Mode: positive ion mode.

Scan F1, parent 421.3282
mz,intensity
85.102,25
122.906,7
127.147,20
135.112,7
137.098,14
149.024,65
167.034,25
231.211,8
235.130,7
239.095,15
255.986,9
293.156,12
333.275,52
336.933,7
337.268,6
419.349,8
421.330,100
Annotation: Tentative composition C24H46NaO4+. Another ion of the same compound would help confirm this. RT = 8.4 min

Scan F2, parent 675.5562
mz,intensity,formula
81.068,6,
119.083,13,
121.102,11,C9H13+
131.077,4,
135.117,10,C10H15+
145.093,4,
147.116,8,C11H15+
149.134,10,
154.126,3,
163.147,12,C12H19+
164.096,4,
170.111,3,
175.152,6,
188.155,4,
189.163,4,C14H21+
190.163,5,
203.183,4,
211.148,3,
215.186,5,
221.154,13,C14H21O2+
225.165,4,
229.156,5,
247.168,16,C16H23O2+
261.184,6,C17H25O2+
265.253,3,
275.200,4,C18H27O2+
283.267,8,
284.258,4,
311.268,3,
321.251,6,
339.265,8,
357.279,100,C24H37O2+
357.390,3,
358.283,28,
359.272,4,
417.322,4,C23H45O6+
Annotation: The ion is C42H75O6+. This scan alone may not settle the call. (p = 0.93). RT = 8.4 min

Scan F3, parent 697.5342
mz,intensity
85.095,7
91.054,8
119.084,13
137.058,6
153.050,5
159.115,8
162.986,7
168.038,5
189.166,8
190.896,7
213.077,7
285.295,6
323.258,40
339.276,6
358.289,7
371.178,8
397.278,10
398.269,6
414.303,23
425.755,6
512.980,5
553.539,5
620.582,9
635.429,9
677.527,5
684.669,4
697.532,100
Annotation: Tentative composition C42H74NaO6+. Another ion of the same compound would help confirm this. RT = 8.4 min

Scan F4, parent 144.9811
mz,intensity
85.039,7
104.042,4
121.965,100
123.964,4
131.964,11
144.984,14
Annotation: Likely inorganic or metal-containing ion. (p = 0.80). RT = 8.6 min

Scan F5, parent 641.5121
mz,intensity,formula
93.065,6,C2H9N2O2+
94.065,8,C6H8N+
98.063,8,
106.048,36,
111.118,10,
116.037,12,C7H4N2+•
123.114,8,
125.035,7,C5H5N2O2+
128.115,8,
135.117,6,C10H15+
145.061,33,C5H9N2O3+
151.046,6,
152.150,8,
163.070,12,C5H11N2O4+
169.035,10,
210.187,7,
224.197,8,
237.223,36,
238.253,7,C16H32N+
266.246,20,C17H32NO+
267.251,10,
294.243,100,C18H32NO2+
295.227,11,C18H31O3+
312.245,15,C22H32O+•
312.258,18,
330.264,18,C18H36NO4+
339.244,7,C22H31N2O+
369.283,12,
381.170,6,
381.275,35,C21H37N2O4+
399.296,32,
417.297,9,C21H41N2O6+
418.279,7,C21H40NO7+
623.508,7,
625.510,8,
639.418,8,
Annotation: Tentative composition C36H69N2O7+. (p = 0.66). RT = 8.8 min.
Possible structures for C36H68N2O7 [M+H]+ (probability): NAGlySer 15:0/16:0, CCCCCCCCCCCCCCC(=O)OC(CCCCCCCC)CCCCCCC(=O)NCC(=O)NC(CO)C(=O)O, p=16% | CC(C)CCCCCCCCCCCC(=O)OC(CCCCCCCCCCC(C)C)CC(=O)NCC(=O)NC(CO)C(=O)O, p=14% | Topostin D (D640), CCCCCCCCCCCCCC(CC(=O)NCC(=O)NC(CO)C(=O)O)OC(=O)CCCCCCCCCCCC(C)C, p=9% | CCCCCCCCCCCCCCCCCC(=O)OC(CCCCCC)CCCCCC(=O)NCC(=O)NC(CO)C(=O)O, p=3% | CCCCCCCCCCCCCCCCCCCCC(=O)OC(CCC)CCCCCC(=O)NCC(=O)NC(CO)C(=O)O, p=3% | not listed, p=55%

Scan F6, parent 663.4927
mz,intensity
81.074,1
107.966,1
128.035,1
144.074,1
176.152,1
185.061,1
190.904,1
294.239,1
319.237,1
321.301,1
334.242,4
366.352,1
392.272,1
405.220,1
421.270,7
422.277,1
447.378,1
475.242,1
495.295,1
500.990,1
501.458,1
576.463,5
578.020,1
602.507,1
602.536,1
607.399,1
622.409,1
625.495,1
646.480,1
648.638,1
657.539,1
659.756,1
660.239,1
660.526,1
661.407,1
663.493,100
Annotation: The ion is C36H68N2NaO7+. This scan alone may not settle the call. RT = 8.8 min

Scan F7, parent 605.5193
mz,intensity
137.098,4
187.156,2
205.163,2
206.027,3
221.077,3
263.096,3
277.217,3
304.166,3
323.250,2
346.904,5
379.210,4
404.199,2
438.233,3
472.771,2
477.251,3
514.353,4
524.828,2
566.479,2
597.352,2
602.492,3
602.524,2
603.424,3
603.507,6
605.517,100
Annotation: Tentative composition C37H70N2O2P+. This scan alone may not settle the call. RT = 9.2 min

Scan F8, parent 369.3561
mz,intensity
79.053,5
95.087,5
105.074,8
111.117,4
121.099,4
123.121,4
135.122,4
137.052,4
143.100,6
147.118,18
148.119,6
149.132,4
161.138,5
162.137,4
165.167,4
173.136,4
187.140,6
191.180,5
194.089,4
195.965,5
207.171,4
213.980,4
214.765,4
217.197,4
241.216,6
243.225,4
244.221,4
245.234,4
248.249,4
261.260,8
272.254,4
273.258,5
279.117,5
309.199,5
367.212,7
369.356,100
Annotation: Small ions: 149.132 C11H17+, 111.117 C8H15+. No formula scored well. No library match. RT = 9.3 min

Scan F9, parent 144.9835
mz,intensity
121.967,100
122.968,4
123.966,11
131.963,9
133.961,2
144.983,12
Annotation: Likely inorganic or metal-containing ion. (p = 0.80). RT = 10.0 min

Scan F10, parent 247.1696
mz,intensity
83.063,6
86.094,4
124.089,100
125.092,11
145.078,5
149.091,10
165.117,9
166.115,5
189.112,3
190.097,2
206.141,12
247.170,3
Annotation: Tentative composition C16H23O2+. This scan alone may not settle the call. (p = 0.90). RT = 10.0 min

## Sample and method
Sample origin: Homo sapiens
MS platform: maXis
Clinical group: liver cirrhosis
Material: feces
Extract: methanol-water (1:1)
Method: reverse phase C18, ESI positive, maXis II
Study: twin study
Accession: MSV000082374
